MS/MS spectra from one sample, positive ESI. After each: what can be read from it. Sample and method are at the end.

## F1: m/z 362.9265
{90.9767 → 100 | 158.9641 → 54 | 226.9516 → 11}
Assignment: Reads as salt cluster ion (C5H5O10Na6+). Estimated probability 0.94. tR 11.8 min.

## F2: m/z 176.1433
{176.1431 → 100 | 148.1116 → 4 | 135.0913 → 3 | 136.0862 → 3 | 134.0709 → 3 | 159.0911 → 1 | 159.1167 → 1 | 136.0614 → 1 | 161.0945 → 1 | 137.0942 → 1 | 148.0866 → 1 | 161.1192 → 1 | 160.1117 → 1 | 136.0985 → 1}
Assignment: Ion formula probably C12H18N+. tR 11.8 min.

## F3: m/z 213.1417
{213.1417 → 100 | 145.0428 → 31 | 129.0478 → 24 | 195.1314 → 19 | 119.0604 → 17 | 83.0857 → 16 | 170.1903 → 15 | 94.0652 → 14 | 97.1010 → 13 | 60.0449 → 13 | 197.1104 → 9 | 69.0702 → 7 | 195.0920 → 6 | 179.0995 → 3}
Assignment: Neutral losses: H2O to 195.1314. By mass alone: 97.1010 C7H13+, 94.0652 C6H8N+, 83.0857 C6H11+, 69.0702 C5H9+. No formula scored well. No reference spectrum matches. tR 11.8 min.

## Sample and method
Organism: Mus musculus
Mass spectrometer: Q Exactive
Extract: methanol-water (1:1)
Method: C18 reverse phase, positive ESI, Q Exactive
Sex: female
Title: ABX 3D Mouse Plates 17-21
MassIVE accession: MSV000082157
